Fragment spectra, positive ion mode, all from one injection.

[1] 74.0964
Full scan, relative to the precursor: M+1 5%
74.0961 [999] "C4H12N+ (precursor)"; 46.0649 [229] "C2H8N+ loss of C2H4"; 56.0492 [38]; 42.0337 [22]; 44.0493 [19] "C2H6N+ loss of C2H6"; 57.0334 [14]; 43.0177 [12]
Call: The ion is C4H12N+. Likely class: Organonitrogen compounds. May be an in-source fragment. Confidence 1.00. It comes off at 2.1 min. CE 35.

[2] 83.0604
42.0336 [999] "C2H4N+ loss of C2H3N"; 83.0600 [213] "C4H7N2+ (precursor)"; 56.0492 [38]
Call: The ion is C4H7N2+. Confidence 0.99. It comes off at 2.2 min. CE 35.

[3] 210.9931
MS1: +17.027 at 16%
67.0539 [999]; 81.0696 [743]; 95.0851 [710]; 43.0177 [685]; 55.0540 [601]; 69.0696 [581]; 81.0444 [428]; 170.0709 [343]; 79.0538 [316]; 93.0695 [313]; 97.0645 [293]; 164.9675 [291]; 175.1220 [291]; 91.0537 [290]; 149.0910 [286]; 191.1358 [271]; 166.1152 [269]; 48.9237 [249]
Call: No formula scored well. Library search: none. It comes off at 2.2 min. CE 35.

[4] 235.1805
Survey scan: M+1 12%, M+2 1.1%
86.0961 [999] "C5H12N+"; 58.0649 [38]; 235.1799 [18] "C14H23N2O+ (precursor)"
Call: C14H23N2O+; most likely C14H22N2O as [M+H]+. No structure assigned. Confidence 0.99. It comes off at 2.3 min. CE 35.

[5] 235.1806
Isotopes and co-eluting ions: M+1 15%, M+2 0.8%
86.0961 [999] "C5H12N+"; 58.0649 [40]; 235.1798 [18] "C14H23N2O+ (precursor)"
Call: C14H23N2O+; most likely C14H22N2O as [M+H]+. No structure assigned. Confidence 0.99. It comes off at 2.2 min. CE 35.

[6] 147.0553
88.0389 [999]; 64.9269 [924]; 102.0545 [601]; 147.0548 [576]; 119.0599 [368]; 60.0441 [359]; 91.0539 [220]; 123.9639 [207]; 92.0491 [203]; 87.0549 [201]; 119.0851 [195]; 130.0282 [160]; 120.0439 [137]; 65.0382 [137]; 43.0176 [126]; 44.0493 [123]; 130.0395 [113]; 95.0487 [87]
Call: C8H7N2O+; most likely C8H6N2O as [M+H]+. No structure assigned. Some main peaks are unassigned, so the spectrum may be mixed. The spectrum may be mixed. It comes off at 2.2 min. CE 35.

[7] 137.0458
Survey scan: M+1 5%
137.0453 [999] "C5H5N4O+ (precursor)"; 96.0440 [749]; 54.0336 [714] "C3H4N+ loss of C2HN3O"; 110.0345 [545] "C4H4N3O+ loss of HCN"; 79.0413 [429]; 94.0396 [241] "C4H4N3+ loss of HNCO"; 65.0383 [94]; 120.0189 [80]; 92.0491 [78]; 94.0648 [59]; 81.0444 [56]; 67.0540 [50]; 92.0572 [47]; 64.0179 [42] "C4H2N+ loss of CH3N3O"; 109.0393 [41]; 52.0305 [37]; 109.0757 [35]; 91.0538 [33]
Call: The ion is C5H5N4O+. Confidence 0.99. It comes off at 2.2 min. CE 35.

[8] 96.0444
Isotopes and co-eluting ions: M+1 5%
79.0413 [999] "C5H5N+•"; 96.0440 [757] "C5H6NO+ (precursor)"; 52.0305 [168]
Call: Likely Pyridine-N-oxide, [O-][n+]1ccccc1 (C5H5NO, [M+H]+). Likely class: Pyridines and derivatives. Confidence 0.75. It comes off at 2.2 min. CE 35.
Ranked candidates for C5H5NO [M+H]+: Pyridine-N-oxide, [O-][n+]1ccccc1, p=0.75 | N-cyclopent-2-yn-1-ylidenehydroxylamine, ON=C1C#CCC1, p=0.10 | other, p=0.15

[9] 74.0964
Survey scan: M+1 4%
74.0961 [999] "C4H12N+ (precursor)"; 46.0649 [233] "C2H8N+ loss of C2H4"; 56.0492 [51]; 57.0333 [19]; 42.0337 [19]; 50.7260 [16]; 44.0494 [14] "C2H6N+ loss of C2H6"; 52.4253 [13]; 55.2629 [12]; 63.0083 [12]; 72.3376 [11]; 58.0649 [11] "C3H8N+ loss of CH4"; 64.6771 [10]; 59.8570 [10]; 43.0177 [10]
Call: The ion is C4H12N+. Likely class: Organonitrogen compounds. May be an in-source fragment. Confidence 1.00. It comes off at 2.2 min. CE 35.

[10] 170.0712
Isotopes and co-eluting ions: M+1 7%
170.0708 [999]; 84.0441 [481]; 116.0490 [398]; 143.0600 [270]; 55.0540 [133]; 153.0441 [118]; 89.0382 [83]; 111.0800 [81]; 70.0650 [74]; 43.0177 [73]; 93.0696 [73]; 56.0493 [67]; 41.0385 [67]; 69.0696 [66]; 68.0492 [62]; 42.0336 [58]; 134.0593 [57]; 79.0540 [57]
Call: C10H8N3+; most likely C10H7N3 as [M+H]+. No structure assigned. It comes off at 2.2 min. CE 35.

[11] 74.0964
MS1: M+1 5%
74.0961 [999] "C4H12N+ (precursor)"; 46.0649 [210] "C2H8N+ loss of C2H4"; 56.0492 [52]; 42.0337 [28]; 50.7254 [19]; 57.0333 [15]; 52.4373 [13]; 42.0098 [10]; 62.0333 [10]; 53.0132 [10]
Call: The ion is C4H12N+. Likely class: Organonitrogen compounds. May be an in-source fragment. Confidence 1.00. It comes off at 2.3 min. CE 35.

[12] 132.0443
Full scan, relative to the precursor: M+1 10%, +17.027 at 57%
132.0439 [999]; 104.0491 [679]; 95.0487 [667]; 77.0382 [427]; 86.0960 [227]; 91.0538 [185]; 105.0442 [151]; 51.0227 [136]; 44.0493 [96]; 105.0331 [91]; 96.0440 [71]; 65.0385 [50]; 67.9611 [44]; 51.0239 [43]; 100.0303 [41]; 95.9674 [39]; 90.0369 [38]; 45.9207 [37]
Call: Ion formula probably C8H6NO+. The call may need more than this one scan. It comes off at 2.1 min. CE 35.

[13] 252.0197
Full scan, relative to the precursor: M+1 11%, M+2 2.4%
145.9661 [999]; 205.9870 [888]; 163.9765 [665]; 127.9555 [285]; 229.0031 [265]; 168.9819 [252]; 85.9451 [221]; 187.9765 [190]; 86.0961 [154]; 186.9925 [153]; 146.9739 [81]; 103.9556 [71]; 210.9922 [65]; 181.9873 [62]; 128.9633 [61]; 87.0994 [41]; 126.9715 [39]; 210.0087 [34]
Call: Likely inorganic or metal-containing ion. Confidence 0.80. It comes off at 2.2 min. CE 35.

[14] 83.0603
42.0336 [999] "C2H4N+ loss of C2H3N"; 83.0600 [298] "C4H7N2+ (precursor)"; 56.0492 [61] "C3H6N+ loss of HCN"
Call: The ion is C4H7N2+. Confidence 0.99. It comes off at 2.3 min. CE 35.

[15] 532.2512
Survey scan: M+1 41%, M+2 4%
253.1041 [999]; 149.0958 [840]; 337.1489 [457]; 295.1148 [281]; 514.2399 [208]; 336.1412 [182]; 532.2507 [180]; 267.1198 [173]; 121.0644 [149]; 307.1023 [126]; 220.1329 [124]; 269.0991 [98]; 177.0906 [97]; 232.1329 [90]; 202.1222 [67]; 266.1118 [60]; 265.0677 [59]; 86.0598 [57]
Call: Precursor loses H2O to 514.2399. Formula candidates: C26H39NNaO9+ (100% of fragment height). The first would be C26H39NO9 as [M+Na]+. Under C26H39NNaO9+: main product ions: 514.2399 C26H37NNaO8+, 337.1489 C14H25O9+, 336.1412 C15H23NNaO6+, 307.1023 C12H19O9+, 295.1148 C13H20NaO6+, 269.0991 C11H18NaO6+, 267.1198 C12H20NaO5+, 265.0677 C11H14NaO6+, 253.1041 C11H18NaO5+, 232.1329 C14H18NO2+, 220.1329 C13H18NO2+, 202.1222 C13H16NO+, 177.0906 C11H13O2+, 149.0958 C10H13O+, 121.0644 C8H9O+, 86.0598 C4H8NO+. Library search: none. It comes off at 2.2 min. CE 35.

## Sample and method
Sample origin: Homo sapiens
Instrument: Thermo Orbitrap Fusion Lumos Tribrid
Method: HILIC positive
Material: bone marrow serum
Treatment: CD19 CAR T cell therapy
Clinical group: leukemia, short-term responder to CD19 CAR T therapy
Time: day 28 after CAR T infusion
Sample metadata: sample source: Bone marrow serum
Data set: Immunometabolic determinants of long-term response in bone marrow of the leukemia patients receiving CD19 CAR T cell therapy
